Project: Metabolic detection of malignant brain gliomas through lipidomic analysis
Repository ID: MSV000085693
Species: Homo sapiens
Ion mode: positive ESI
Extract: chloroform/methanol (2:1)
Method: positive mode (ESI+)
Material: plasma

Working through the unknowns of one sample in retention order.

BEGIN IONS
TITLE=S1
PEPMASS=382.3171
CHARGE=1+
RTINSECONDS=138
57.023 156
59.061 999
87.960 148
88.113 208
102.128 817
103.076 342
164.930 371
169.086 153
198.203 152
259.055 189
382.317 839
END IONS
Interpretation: By mass alone: 103.076 C5H11O2+, 102.128 C6H16N+, 88.113 C5H14N+, 59.061 C2H7N2+.

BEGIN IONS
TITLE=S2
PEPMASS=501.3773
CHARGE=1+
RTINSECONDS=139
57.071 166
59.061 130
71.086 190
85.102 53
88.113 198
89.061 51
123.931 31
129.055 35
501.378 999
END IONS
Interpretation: Likely formula C26H54O7 ([M+Na]+, ion C26H54NaO7+). Another ion of the same compound would help confirm this. Confidence 0.85.
Fragment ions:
  501.378 C26H54NaO7+ precursor
  129.055 C6H9O3+
  85.102 C6H13+
  71.086 C5H11+
  57.071 C4H9+

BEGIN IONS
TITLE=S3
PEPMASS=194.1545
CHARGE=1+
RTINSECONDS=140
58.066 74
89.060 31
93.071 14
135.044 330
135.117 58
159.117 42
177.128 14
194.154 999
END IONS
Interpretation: Likely formula C12H19NO ([M+H]+, ion C12H20NO+).

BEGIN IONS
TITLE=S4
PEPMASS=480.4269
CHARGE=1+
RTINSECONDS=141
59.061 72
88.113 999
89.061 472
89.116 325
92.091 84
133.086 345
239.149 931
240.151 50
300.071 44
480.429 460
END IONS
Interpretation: Best ion formula, uncertain: C26H58NO6+. Confidence 0.80.
Fragment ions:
  480.429 C26H58NO6+ precursor
  239.149 C10H23O6+

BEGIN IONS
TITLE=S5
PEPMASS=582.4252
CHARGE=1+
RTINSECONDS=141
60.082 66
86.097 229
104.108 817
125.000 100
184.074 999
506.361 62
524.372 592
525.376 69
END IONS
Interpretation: By mass alone: 104.108 C5H14NO+, 86.097 C5H12N+, 60.082 C3H10N+. Often a marker: 104.108 (choline); isomers are possible.

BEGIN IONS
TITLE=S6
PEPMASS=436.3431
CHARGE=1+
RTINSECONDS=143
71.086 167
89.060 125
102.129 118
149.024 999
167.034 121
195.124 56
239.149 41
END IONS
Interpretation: Likely formula C26H42O4 ([M+NH4]+, ion C26H46NO4+). Class: Benzene and substituted derivatives. Confidence 0.89.
Candidates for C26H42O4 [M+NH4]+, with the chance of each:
  Dinonyl phthalate, CCCCCCCCCOC(=O)c1ccccc1C(=O)OCCCCCCCCC: 0.11
  Octyl decyl phthalate, CCCCCCCCCCOC(=O)c1ccccc1C(=O)OCCCCCCCC: 0.05
  1-O-heptyl 2-O-undecyl benzene-1,2-dicarboxylate, CCCCCCCCCCCOC(=O)c1ccccc1C(=O)OCCCCCCC: 0.04
  bis(2-ethylheptyl) benzene-1,2-dicarboxylate, CCCCCC(CC)COC(=O)c1ccccc1C(=O)OCC(CC)CCCCC: 0.03
  not listed: 0.77
Fragment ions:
  167.034 C8H7O4+
  149.024 C8H5O3+
  71.086 C5H11+

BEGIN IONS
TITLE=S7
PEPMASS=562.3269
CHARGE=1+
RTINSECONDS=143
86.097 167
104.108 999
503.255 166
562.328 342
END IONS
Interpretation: A weak lead: LPC 18:0, C26H54NO7P, [M+K]+. Confidence 0.56.
Fragment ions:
  562.328 C26H54KNO7P+ precursor
  503.255 C23H45KO7P+ (C3H9N lost)
  104.108 C5H14NO+
  86.097 C5H12N+

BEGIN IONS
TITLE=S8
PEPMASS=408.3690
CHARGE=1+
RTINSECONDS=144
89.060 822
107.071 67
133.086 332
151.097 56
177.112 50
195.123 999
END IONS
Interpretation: [M+NH4]+ of C22H46O5; a weak lead is 2-[2-[2-(2-tetradecoxyethoxy)ethoxy]ethoxy]ethanol, CCCCCCCCCCCCCCOCCOCCOCCOCCO or something close to it. Class: Organooxygen compounds. Confidence 0.64.
Candidates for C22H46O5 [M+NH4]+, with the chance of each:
  2-[2-[2-(2-tetradecoxyethoxy)ethoxy]ethoxy]ethanol, CCCCCCCCCCCCCCOCCOCCOCCOCCO: 0.64
  not listed: 0.36
Fragment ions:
  195.123 C8H19O5+
  151.097 C6H15O4+
  107.071 C4H11O3+

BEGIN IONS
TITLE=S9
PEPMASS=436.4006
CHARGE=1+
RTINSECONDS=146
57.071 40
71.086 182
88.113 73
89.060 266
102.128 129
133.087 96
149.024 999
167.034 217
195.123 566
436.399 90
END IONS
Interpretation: Best ion formula, uncertain: C24H54NO5+.

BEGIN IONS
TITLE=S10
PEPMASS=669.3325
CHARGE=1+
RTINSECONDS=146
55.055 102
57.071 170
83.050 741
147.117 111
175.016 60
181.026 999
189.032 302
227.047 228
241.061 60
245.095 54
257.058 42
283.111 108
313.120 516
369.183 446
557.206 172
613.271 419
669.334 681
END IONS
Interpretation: Likely formula C34H54O9P2 ([M+H]+, ion C34H55O9P2+). Confidence 0.85.
Candidates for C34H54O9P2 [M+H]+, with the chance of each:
  COP(=O)(OCC1(CO)COP(=O)(Oc2ccc(C(C)(C)C)cc2C(C)(C)C)OC1)Oc1ccc(C(C)(C)C)cc1C(C)(C)C (in silico): 0.19
  not listed: 0.81
Fragment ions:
  669.334 C34H55O9P2+ precursor
  613.271 C30H47O9P2+ (C4H8 lost)
  369.183 C19H30O5P+
  313.120 C15H22O5P+
  283.111 C14H20O4P+
  257.058 C11H14O5P+
  245.095 C11H18O4P+
  227.047 C10H12O4P+
  189.032 C7H10O4P+
  181.026 C5H10O5P+
  175.016 C6H8O4P+
  147.117 C11H15+
  83.050 C5H7O+
  57.071 C4H9+
  55.055 C4H7+

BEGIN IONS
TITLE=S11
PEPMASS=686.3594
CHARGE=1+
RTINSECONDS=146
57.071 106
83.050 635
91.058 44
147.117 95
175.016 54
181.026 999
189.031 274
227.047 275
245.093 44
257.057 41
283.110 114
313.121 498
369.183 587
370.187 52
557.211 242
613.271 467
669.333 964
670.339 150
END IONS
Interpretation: Likely formula C34H54O9P2 ([M+NH4]+, ion C34H58NO9P2+). Confidence 0.79.
Fragment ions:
  669.333 C34H55O9P2+ (NH3 lost)
  613.271 C30H47O9P2+ (C4H11N lost)
  557.211 C26H39O9P2+
  369.183 C19H30O5P+
  313.121 C15H22O5P+
  283.110 C14H20O4P+
  227.047 C10H12O4P+
  189.031 C7H10O4P+
  181.026 C5H10O5P+
  175.016 C6H8O4P+
  147.117 C11H15+
  83.050 C5H7O+
  57.071 C4H9+

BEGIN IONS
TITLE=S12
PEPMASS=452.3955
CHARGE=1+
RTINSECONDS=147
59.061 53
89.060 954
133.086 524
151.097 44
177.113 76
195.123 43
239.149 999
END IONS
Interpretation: Likely CCCCCCCCCCCCCCOCCOCCOCCOCCOCCO or a close isomer (C24H50O6, [M+NH4]+). Class: Organooxygen compounds. Confidence 0.75.
Candidates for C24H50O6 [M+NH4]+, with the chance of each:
  CCCCCCCCCCCCCCOCCOCCOCCOCCOCCO: 0.75
  not listed: 0.25
Fragment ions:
  239.149 C10H23O6+
  195.123 C8H19O5+
  151.097 C6H15O4+

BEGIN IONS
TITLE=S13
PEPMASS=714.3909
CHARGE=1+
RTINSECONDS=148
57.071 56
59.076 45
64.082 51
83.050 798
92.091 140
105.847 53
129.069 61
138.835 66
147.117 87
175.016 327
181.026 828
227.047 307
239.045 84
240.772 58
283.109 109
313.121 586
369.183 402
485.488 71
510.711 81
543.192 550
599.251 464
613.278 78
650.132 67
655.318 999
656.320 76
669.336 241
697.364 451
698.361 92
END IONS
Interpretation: Losses from the precursor: C2H7N to 669.336, C3H9N to 655.318. By mass alone: 147.117 C11H15+, 83.050 C5H7O+.

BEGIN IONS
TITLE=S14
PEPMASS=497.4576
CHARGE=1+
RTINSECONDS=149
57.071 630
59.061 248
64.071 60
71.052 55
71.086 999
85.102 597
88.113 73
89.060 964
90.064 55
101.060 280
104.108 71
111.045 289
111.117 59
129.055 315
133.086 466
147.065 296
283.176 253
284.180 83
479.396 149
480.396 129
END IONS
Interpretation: The ion is C31H61O4+. Class: Fatty Acyls. A better scan would help confirm this. Confidence 0.93.
Fragment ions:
  147.065 C6H11O4+
  129.055 C6H9O3+
  111.117 C8H15+
  111.045 C6H7O2+
  101.060 C5H9O2+
  85.102 C6H13+
  71.086 C5H11+
  57.071 C4H9+

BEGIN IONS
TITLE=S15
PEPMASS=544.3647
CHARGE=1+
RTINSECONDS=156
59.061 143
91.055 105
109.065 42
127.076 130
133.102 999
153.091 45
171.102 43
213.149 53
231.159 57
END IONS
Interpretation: [M+NH4]+ of C32H46O6; a weak lead is CCCCc1ccc(C2OC(C(O)CO)C3OC(c4ccc(CCCC)cc4)OC(CCCC)C3O2)cc1 or something close to it. Confidence 0.50.
Fragment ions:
  231.159 C12H23O4+
  213.149 C12H21O3+
  171.102 C9H15O3+
  153.091 C9H13O2+
  133.102 C10H13+
  127.076 C7H11O2+
  109.065 C7H9O+
  91.055 C7H7+
